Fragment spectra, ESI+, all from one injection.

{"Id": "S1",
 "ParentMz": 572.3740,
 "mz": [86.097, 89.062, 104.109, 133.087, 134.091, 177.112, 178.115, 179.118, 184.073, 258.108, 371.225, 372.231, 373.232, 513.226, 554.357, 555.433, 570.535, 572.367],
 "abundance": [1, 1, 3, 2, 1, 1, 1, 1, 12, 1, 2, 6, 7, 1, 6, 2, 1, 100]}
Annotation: Fragments with one fitting formula: 86.097 C5H12N+. No formula scored well. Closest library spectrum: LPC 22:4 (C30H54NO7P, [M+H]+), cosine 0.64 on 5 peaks; too weak to name it. tR 1.9 min.

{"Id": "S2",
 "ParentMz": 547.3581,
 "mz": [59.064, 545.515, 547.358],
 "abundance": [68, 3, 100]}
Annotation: Best ion formula, uncertain: C27H56KO8+. Another ion of the same compound would help confirm this. tR 2.2 min.

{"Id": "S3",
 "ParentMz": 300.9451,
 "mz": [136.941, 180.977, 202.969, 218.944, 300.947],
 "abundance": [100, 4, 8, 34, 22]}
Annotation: Reads as inorganic or metal-containing ion. Estimated probability 0.80. tR 0.5 min.

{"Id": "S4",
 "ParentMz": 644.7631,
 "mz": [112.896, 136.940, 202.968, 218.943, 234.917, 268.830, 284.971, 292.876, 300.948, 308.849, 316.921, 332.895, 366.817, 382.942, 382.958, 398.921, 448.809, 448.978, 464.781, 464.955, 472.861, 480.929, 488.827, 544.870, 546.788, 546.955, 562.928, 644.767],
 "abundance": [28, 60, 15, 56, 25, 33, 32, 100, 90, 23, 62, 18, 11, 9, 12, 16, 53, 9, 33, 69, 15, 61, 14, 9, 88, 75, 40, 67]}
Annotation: Reads as inorganic or metal-containing ion. Estimated probability 0.80. tR 0.4 min.

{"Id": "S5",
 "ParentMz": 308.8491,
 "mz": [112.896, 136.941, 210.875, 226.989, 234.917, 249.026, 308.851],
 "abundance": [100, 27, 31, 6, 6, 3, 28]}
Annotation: Reads as inorganic or metal-containing ion. Estimated probability 0.80. tR 0.4 min.

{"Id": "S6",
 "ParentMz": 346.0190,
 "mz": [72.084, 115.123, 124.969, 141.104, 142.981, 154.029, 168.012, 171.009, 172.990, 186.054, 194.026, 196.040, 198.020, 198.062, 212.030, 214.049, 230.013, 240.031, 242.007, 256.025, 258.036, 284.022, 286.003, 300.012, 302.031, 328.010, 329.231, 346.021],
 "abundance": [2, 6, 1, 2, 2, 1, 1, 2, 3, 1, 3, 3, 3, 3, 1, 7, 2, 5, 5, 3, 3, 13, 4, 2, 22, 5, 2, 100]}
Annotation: Reads as metal adduct ion. Estimated probability 0.65. tR 0.5 min.

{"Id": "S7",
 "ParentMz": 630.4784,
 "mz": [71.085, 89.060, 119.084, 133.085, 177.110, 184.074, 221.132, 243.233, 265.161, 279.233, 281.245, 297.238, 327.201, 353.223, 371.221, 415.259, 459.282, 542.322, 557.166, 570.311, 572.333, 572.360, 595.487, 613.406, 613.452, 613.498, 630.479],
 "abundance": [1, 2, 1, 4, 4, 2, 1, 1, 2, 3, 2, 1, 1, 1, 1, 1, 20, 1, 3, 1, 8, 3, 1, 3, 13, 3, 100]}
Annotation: Best ion formula, uncertain: C31H68NO11+. This spectrum alone may not be enough to confirm it. Estimated probability 0.53. tR 1.4 min.
Assigned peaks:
  71.085 C5H11+
  89.060 C4H9O2+
  184.074 C9H12O4+•
  265.161 C19H21O+
  279.233 C18H31O2+
  327.201 C14H31O8+
  459.282 C20H43O11+
  613.452 C31H65O11+ (loss of NH3)
  630.479 C31H68NO11+ (precursor)
Structure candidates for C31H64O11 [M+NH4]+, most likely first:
  CCCCCCCCCCCOCCOCCOCCOCCOCCOCCOCCOCCOCCOCCO: 24%
  something else: 76%

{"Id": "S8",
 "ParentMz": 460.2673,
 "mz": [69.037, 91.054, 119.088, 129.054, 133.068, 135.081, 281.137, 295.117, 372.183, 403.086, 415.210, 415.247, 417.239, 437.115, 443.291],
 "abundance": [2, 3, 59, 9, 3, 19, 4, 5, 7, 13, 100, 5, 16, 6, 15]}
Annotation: Losses from the precursor: C2H7N to 415.210. Fragments with one fitting formula: 135.081 C9H11O+. No formula scored well. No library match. tR 2.1 min.

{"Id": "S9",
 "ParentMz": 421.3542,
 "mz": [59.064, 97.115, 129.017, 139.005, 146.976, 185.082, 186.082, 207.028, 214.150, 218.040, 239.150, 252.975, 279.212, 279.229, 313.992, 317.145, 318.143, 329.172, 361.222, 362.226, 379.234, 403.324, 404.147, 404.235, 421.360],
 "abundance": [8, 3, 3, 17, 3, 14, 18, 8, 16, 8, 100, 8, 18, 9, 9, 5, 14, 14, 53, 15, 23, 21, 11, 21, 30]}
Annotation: Best ion formula, uncertain: C23H49O6+. A better scan would help confirm this. tR 2.3 min.

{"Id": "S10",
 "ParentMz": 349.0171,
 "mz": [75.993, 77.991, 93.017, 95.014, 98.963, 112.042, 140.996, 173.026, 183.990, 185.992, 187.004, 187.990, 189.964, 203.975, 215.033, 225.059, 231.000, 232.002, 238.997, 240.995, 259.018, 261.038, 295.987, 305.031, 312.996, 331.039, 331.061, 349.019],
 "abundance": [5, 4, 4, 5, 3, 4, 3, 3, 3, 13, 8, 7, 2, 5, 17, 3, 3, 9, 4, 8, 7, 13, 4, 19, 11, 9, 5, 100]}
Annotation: Losses from the precursor: 2 H2O to 312.996. No formula scored well. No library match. tR 0.4 min.

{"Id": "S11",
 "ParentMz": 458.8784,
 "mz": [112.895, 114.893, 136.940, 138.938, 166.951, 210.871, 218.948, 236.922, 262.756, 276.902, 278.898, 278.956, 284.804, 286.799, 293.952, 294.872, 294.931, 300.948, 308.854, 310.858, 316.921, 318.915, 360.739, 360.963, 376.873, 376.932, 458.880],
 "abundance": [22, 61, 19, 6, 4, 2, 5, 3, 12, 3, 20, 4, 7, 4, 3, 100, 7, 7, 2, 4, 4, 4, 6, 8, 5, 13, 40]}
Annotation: Reads as inorganic or metal-containing ion. Estimated probability 0.80. tR 0.4 min.

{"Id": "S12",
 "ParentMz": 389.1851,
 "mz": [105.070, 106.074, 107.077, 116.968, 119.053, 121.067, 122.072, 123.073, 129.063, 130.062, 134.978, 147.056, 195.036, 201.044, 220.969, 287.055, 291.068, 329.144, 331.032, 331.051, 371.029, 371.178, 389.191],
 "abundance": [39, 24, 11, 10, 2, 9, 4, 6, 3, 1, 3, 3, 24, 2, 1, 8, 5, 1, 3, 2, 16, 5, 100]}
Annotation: Losses from the precursor: H2O to 371.178. Fragments with one fitting formula: 105.070 C8H9+. No formula scored well. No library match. tR 0.6 min.

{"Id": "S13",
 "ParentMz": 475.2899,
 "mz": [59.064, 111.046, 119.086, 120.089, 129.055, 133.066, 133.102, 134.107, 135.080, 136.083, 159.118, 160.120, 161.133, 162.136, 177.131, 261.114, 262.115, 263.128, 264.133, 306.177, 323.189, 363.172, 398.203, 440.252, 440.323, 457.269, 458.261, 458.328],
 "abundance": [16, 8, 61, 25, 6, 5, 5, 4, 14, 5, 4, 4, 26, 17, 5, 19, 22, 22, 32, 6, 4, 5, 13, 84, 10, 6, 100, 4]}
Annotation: Fragments with one fitting formula: 161.133 C12H17+, 133.102 C10H13+, 129.055 C6H9O3+, 119.086 C9H11+. Ranked ion formulas (unconfirmed): C23H40N4NaO5+ (84% of fragment height). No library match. tR 1.0 min.

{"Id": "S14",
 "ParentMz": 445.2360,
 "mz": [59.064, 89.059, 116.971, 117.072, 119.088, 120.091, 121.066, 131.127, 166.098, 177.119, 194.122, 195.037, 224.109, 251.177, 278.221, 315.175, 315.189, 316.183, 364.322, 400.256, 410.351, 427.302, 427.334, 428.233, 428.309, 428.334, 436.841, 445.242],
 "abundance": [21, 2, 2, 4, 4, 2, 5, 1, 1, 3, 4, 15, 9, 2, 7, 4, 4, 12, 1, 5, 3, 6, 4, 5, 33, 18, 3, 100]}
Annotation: Fragments with one fitting formula: 121.066 C8H9O+, 89.059 C4H9O2+. No formula scored well. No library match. tR 1.3 min.

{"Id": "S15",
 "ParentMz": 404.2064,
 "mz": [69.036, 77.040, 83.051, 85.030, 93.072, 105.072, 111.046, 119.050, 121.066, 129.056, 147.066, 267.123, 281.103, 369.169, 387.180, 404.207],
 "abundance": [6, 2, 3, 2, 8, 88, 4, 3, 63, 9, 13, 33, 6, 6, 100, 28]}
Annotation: Likely formula C22H26O6 ([M+NH4]+, ion C22H30NO6+). tR 0.5 min.

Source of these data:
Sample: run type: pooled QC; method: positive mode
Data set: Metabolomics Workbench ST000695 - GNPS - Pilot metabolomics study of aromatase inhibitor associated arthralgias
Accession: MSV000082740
